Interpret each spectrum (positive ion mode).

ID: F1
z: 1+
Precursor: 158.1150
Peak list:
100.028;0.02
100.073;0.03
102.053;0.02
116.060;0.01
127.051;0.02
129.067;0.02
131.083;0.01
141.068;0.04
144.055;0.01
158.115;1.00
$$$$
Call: Neutral losses: C4H8 to 102.053. No confident formula. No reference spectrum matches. Elutes at 282 s. Energy setting: 10.

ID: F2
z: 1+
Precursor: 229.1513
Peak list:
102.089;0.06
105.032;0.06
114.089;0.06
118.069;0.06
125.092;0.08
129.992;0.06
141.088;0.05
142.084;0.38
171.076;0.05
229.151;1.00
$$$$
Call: No confident formula. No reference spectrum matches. Elutes at 282 s. Energy setting: 16.

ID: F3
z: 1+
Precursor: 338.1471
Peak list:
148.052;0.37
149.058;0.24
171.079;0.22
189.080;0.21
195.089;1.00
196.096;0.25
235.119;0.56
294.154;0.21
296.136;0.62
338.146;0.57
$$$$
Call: Ion C16H21FN3O4+, likely [M+H]+ of C16H20FN3O4; structure open. Likely class: Oxazinanes. Estimated probability 0.88. Elutes at 283 s. Energy setting: 25.
Fragment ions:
  338.146 precursor
  189.080 C11H10FN2+
  171.079 C12H11O+
  149.058 C9H9O2+

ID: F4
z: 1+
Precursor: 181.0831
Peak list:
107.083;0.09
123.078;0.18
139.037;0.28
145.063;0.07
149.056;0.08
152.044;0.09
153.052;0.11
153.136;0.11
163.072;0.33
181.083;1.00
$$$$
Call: Neutral losses: H2O to 163.072, C2H4 to 153.052, C3H6 to 139.037, C2H2O3 to 107.083. Fragments with one fitting formula: 152.044 C6H6N3O2+. No confident formula. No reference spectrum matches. Elutes at 283 s. Energy setting: 12.

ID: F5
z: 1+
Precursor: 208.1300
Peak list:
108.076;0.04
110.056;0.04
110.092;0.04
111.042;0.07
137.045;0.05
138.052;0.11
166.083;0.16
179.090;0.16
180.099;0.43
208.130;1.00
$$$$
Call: Neutral losses: C2H4 to 180.099, C3H6 to 166.083. No confident formula. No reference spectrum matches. Elutes at 289 s. Energy setting: 14.

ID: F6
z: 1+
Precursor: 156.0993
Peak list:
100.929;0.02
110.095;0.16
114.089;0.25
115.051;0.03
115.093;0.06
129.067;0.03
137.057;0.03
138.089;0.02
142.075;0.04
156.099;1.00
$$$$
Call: Neutral losses: C2H2O to 114.089, CH2O2 to 110.095. Fragments with one fitting formula: 110.095 C7H12N+. No confident formula. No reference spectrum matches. Elutes at 290 s. Energy setting: 10.

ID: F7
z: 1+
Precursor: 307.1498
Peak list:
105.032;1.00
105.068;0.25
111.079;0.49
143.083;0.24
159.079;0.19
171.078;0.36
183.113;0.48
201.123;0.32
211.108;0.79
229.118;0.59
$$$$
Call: Best ion formula, uncertain: C15H24NaO5+. Another ion of the same compound would help confirm this. Estimated probability 0.88. Elutes at 290 s. Energy setting: 22.
Fragment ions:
  229.118 C13H18NaO2+ (loss of C2H6O3)
  201.123 C12H18NaO+
  171.078 C10H12NaO+
  159.079 C11H11O+
  111.079 C7H11O+
  105.032 C7H5O+

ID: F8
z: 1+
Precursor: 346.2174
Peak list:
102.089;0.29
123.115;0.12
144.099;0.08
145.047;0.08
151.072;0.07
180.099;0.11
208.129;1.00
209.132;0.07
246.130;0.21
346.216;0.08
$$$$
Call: Fragments with one fitting formula: 123.115 C9H15+. No confident formula. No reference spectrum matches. Elutes at 292 s. Energy setting: 25.

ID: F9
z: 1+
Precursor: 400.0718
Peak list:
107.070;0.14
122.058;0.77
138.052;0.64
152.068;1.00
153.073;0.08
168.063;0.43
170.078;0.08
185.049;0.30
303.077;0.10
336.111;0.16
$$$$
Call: The ion is C16H16F2N3O5S+. Elutes at 294 s. Energy setting: 30.

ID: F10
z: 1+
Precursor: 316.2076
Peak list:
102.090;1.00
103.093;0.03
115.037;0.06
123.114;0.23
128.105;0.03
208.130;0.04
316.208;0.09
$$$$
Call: Best ion formula, uncertain: C16H30NO5+. The call may need more than this one scan. Estimated probability 0.66. Elutes at 294 s. Energy setting: 23.
Fragment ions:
  316.208 precursor
  102.090 C5H12NO+

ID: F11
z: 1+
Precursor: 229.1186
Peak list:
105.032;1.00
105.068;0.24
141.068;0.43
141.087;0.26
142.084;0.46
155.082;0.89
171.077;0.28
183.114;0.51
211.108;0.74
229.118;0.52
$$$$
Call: Best ion formula, uncertain: C13H18NaO2+. This scan alone may not settle the call. Estimated probability 0.69. Elutes at 295 s. Energy setting: 16.
Fragment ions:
  229.118 precursor
  211.108 C13H16NaO+ (loss of H2O)
  171.077 C10H12NaO+ (loss of C3H6O)
  141.087 C6H14NaO2+ (loss of C7H4)

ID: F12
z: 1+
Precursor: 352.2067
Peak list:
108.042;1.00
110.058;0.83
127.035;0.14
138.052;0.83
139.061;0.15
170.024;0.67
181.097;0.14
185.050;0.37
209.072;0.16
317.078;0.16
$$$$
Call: No confident formula. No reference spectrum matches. Elutes at 295 s. Energy setting: 26.

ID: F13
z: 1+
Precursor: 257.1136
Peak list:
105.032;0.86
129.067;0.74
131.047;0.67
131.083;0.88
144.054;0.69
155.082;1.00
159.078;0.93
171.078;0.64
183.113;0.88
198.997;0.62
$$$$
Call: Neutral losses: C2H2O3 to 183.113. Fragments with one fitting formula: 144.054 C8H6N3+. No confident formula. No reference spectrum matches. Elutes at 295 s. Energy setting: 18.

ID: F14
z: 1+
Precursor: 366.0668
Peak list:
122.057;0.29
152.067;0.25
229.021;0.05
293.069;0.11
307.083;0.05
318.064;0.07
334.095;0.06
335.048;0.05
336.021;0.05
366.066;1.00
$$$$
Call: The ion is C16H14F2N3O3S+. Elutes at 301 s. Energy setting: 27.

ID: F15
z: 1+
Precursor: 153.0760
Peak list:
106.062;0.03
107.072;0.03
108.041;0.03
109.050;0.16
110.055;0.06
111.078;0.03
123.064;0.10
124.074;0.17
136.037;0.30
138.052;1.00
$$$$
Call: Tentative formulas, best first: C6H9N4O+, score 0.57. Top candidate: [M+H]+ of C6H8N4O. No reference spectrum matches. Elutes at 304 s. Energy setting: 10.

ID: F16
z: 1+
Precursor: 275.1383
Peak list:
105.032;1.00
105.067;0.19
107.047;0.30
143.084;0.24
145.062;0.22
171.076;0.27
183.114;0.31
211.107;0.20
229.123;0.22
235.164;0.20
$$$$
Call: Fragments with one fitting formula: 143.084 C11H11+. No confident formula. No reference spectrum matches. Elutes at 304 s. Energy setting: 20.

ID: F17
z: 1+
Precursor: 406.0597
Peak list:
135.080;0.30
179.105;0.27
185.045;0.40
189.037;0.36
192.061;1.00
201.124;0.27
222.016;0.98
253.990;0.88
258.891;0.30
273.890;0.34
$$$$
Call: Best ion formula, uncertain: C16H15F2N3NaO4S+. Likely class: Benzimidazoles. Estimated probability 0.68. Elutes at 304 s. Energy setting: 30.
Fragment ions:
  201.124 C12H15N3+•
  179.105 C11H15O2+

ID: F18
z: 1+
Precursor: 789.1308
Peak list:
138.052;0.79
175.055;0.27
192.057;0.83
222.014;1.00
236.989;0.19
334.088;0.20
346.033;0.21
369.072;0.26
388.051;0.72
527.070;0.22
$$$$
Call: [2M+Na]+ of C16H15F2N3O4S, probably Pantoprazole, COc1ccnc(CS(=O)c2nc3cc(OC(F)F)ccc3[nH]2)c1OC. Likely class: Benzimidazoles. Another ion of the same compound would help confirm this. Estimated probability 0.86. Elutes at 306 s. Energy setting: 61.
Fragment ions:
  138.052 C5H6N4O+•

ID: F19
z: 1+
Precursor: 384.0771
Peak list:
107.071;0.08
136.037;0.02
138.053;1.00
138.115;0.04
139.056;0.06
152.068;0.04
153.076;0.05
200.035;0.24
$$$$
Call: [M+H]+ of C16H15F2N3O4S; best candidate, uncertain: Pantoprazole, COc1ccnc(CS(=O)c2nc3cc(OC(F)F)ccc3[nH]2)c1OC. Likely class: Benzimidazoles. Estimated probability 0.54. Elutes at 309 s. Energy setting: 28.
Structure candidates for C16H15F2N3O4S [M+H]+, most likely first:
  0.54 Pantoprazole, COc1ccnc(CS(=O)c2nc3cc(OC(F)F)ccc3[nH]2)c1OC
  0.46 something else
Fragment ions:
  200.035 C8H7FNO4+
  138.053 C7H8NO2+

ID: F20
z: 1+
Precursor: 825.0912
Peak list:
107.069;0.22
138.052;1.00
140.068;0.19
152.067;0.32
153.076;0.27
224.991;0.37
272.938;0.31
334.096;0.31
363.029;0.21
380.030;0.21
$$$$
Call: Fragments with one fitting formula: 107.069 C4H11O3+. No confident formula. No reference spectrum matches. Elutes at 310 s. Energy setting: 64.

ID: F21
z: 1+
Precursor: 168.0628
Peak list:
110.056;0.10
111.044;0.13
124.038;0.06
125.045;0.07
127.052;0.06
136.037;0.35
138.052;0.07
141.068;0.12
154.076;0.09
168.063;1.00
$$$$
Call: Neutral losses: CH2O to 138.052, CH4O to 136.037. No confident formula. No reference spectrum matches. Elutes at 310 s. Energy setting: 11.

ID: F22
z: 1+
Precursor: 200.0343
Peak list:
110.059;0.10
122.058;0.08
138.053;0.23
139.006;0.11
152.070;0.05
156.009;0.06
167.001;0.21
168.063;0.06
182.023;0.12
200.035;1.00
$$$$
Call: Neutral losses: H2O to 182.023. No confident formula. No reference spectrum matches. Elutes at 313 s. Energy setting: 14.

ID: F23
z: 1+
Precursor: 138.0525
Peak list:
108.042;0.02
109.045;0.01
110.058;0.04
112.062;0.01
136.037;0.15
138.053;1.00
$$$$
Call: Neutral losses: CO to 110.058, CH2O to 108.042. No confident formula. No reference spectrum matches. Elutes at 313 s. Energy setting: 9.

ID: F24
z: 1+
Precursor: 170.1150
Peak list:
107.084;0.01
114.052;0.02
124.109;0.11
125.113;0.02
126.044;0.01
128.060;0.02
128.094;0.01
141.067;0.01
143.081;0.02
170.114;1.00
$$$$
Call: Neutral losses: CH2O2 to 124.109, C4H8 to 114.052. Fragments with one fitting formula: 107.084 C8H11+. No confident formula. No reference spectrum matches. Elutes at 315 s. Energy setting: 11.

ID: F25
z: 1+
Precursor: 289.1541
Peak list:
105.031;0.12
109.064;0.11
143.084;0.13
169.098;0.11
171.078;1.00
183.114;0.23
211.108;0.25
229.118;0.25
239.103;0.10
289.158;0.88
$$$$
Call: Neutral losses: C6H6 to 211.108. Fragments with one fitting formula: 143.084 C11H11+. Tentative formulas, best first: C14H26O4P+, score 0.16. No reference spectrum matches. Elutes at 315 s. Energy setting: 21.

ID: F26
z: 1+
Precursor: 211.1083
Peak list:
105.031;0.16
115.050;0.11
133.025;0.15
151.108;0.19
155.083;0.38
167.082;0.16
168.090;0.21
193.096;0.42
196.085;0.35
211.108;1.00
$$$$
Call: No confident formula. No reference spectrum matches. Elutes at 316 s. Energy setting: 14.

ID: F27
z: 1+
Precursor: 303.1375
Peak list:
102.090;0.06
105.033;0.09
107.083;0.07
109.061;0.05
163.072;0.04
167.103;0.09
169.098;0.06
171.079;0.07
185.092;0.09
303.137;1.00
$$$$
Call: No confident formula. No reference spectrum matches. Elutes at 316 s. Energy setting: 22.

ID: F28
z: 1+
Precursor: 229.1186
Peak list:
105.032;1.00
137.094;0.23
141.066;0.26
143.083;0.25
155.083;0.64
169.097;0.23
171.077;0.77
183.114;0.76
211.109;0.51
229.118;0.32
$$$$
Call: Neutral losses: H2O to 211.109, CH2O2 to 183.114, C2H4O2 to 169.097. No confident formula. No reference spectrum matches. Elutes at 319 s. Energy setting: 16.

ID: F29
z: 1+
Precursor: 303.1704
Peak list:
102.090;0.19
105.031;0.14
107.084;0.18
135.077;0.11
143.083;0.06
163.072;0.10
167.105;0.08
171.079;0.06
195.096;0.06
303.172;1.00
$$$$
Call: Fragments with one fitting formula: 107.084 C8H11+. No confident formula. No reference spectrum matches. Elutes at 322 s. Energy setting: 22.

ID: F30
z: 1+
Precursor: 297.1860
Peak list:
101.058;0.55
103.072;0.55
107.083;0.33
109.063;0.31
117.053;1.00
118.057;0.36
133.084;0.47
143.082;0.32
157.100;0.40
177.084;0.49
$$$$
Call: Fragments with one fitting formula: 157.100 C12H13+. No confident formula. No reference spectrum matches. Elutes at 323 s. Energy setting: 21.

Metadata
Species: Homo sapiens
Acquired on: Agilent 6550 QTOF
Method: RPLC positive mode
Material: follicular fluid
Clinical group: unexplained infertility
This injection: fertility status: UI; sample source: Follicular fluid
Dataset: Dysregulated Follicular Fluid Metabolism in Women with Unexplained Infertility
